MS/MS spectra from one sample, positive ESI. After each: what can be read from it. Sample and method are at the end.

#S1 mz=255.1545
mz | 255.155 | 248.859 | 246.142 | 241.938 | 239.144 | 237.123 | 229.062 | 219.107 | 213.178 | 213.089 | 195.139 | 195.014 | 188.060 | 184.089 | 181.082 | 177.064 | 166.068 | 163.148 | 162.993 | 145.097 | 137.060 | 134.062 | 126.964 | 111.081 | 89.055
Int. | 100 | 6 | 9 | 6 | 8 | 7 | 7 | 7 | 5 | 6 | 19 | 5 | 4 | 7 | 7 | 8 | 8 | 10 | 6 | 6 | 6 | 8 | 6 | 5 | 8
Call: Small ions: 111.081 C7H11O+. Eluted at 284 s.

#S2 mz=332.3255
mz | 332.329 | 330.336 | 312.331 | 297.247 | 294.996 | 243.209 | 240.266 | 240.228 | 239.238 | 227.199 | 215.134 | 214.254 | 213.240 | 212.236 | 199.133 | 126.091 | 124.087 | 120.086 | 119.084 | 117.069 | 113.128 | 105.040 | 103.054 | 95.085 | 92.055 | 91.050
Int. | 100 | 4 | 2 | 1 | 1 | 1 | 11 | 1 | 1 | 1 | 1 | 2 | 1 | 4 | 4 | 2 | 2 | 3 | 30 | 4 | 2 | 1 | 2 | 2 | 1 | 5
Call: Small ions: 117.069 C9H9+, 103.054 C8H7+, 95.085 C7H11+. Eluted at 427 s.

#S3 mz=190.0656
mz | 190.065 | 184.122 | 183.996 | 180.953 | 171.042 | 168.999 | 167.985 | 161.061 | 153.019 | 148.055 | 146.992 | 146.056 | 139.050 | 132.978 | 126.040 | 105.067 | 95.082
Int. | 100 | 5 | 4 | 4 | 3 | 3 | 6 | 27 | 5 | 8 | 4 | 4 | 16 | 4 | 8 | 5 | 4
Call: Losses from the precursor: C2H2O to 148.055. Eluted at 142 s.

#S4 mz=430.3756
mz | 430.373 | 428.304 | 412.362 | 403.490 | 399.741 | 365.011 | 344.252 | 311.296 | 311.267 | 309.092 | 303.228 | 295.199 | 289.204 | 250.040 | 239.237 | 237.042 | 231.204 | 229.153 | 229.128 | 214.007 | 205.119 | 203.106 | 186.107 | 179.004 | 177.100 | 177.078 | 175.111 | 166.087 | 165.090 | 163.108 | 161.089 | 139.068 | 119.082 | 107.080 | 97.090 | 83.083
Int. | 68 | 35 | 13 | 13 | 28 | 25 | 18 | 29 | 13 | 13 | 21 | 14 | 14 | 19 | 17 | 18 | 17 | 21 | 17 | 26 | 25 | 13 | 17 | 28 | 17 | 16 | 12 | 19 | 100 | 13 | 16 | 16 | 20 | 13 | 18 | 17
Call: Tentative composition C29H49O2+. The selected precursor is its M+1 isotope peak. Eluted at 496 s.

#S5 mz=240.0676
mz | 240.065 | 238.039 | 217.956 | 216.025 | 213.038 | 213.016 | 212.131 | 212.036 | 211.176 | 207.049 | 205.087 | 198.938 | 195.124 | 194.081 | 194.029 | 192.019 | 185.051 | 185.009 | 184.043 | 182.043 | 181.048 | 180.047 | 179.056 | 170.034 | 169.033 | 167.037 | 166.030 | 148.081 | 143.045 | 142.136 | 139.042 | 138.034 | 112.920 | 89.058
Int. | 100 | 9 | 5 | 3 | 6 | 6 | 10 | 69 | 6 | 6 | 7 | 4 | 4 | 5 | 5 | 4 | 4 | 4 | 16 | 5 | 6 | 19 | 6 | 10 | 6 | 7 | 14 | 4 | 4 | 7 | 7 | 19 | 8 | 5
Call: Losses from the precursor: C2H4 to 212.036, C2H4O2 to 180.047. Ranked ion formulas (unconfirmed): C11H14NO3S+ 0.09. Eluted at 165 s.

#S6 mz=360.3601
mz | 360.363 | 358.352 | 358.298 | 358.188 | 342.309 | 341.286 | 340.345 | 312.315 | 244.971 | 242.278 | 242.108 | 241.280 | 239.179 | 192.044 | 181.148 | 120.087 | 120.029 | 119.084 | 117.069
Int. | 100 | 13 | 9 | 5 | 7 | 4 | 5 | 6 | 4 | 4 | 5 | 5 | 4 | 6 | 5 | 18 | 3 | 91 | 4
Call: Tentative composition C25H46N+. This scan alone may not settle the call. Eluted at 432 s.

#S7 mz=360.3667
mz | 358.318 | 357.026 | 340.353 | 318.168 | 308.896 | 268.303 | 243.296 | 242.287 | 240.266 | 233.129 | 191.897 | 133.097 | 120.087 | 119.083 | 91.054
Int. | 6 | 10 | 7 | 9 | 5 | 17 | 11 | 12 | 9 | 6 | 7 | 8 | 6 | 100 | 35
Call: Small ions: 133.097 C5H13N2O2+, 91.054 C7H7+. Commonly read as 91.054 (benzyl or tropylium), though other structures fit. Eluted at 503 s.

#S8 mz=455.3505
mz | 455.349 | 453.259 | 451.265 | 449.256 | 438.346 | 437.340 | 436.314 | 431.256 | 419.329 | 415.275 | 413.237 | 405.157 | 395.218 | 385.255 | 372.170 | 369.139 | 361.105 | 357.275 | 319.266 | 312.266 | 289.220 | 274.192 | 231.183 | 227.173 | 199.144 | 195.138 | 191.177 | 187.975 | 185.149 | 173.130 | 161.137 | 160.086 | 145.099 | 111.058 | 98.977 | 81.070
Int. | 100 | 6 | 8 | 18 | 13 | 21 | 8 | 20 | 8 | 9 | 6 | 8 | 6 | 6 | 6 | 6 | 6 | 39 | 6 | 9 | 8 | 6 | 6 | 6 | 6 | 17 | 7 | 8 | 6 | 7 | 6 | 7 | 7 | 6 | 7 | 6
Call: Tentative composition C30H47O3+. Eluted at 319 s.

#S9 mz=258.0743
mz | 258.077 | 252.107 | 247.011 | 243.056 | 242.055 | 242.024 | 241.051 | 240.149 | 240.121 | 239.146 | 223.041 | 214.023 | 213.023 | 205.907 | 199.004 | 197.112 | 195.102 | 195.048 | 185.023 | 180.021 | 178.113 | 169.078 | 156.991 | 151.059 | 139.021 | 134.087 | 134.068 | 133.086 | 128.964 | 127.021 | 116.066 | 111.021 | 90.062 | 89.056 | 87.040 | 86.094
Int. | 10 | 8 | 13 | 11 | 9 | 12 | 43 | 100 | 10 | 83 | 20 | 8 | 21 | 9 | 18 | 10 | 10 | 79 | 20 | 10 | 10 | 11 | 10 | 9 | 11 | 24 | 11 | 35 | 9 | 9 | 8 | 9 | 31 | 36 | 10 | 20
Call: Tentative composition C12H13NNaO4+. Another ion of the same compound would help confirm this. Much of the strong signal is not assigned to this ion. Eluted at 110 s.

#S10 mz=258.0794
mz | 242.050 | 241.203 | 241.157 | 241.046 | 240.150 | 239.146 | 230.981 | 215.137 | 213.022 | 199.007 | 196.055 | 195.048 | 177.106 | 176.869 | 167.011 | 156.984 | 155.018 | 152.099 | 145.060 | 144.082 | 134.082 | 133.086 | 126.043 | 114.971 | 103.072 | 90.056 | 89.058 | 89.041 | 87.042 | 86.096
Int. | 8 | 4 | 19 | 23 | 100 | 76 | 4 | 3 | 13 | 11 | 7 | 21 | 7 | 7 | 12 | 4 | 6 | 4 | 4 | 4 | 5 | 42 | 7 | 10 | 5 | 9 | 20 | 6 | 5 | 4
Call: Losses from the precursor: C2H7N to 213.022. Small ions: 133.086 C6H13O3+. Commonly read as 133.086 (polyethylene glycol unit), though other structures fit. Eluted at 108 s.

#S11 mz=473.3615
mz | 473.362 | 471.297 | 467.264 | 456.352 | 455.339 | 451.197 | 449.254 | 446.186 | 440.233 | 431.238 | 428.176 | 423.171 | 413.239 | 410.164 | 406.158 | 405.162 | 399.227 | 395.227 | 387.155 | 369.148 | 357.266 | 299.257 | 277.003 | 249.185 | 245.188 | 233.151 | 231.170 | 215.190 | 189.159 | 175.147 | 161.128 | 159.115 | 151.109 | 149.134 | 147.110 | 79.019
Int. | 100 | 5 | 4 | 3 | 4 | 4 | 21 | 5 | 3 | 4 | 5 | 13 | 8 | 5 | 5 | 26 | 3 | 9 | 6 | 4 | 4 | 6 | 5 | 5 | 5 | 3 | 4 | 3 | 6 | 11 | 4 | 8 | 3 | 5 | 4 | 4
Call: Tentative composition C30H49O4+. Eluted at 317 s.

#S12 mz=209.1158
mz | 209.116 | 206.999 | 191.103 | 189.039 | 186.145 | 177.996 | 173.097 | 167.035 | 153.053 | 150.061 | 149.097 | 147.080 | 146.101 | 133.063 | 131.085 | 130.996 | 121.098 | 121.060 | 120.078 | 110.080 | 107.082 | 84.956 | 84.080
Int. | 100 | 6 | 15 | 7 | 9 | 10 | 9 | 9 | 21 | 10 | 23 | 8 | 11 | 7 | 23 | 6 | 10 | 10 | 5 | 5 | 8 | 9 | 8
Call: Losses from the precursor: C4H8 to 153.053. Small ions: 131.085 C10H11+, 84.080 C5H10N+. Commonly read as 84.080 (lysine or pipecolate immonium), though other structures fit. Eluted at 154 s.

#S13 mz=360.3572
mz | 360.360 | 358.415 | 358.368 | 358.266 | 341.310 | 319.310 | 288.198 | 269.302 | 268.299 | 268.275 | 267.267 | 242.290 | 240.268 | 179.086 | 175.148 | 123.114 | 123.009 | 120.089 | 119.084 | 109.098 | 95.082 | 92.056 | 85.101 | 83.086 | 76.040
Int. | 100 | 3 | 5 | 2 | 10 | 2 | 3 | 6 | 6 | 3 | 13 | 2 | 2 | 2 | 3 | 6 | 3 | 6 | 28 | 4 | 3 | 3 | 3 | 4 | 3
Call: Small ions: 85.101 C6H13+, 83.086 C6H11+. Eluted at 465 s.

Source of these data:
Organism or sample type: Homo sapiens
MS platform: maXis
Study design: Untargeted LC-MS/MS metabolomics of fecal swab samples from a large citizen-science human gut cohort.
Clinical group: unhealthy (not otherwise specified)
Extract: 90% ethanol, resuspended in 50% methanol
Material: feces
Project: AmericanGut3K dataset
Keywords: Fecal
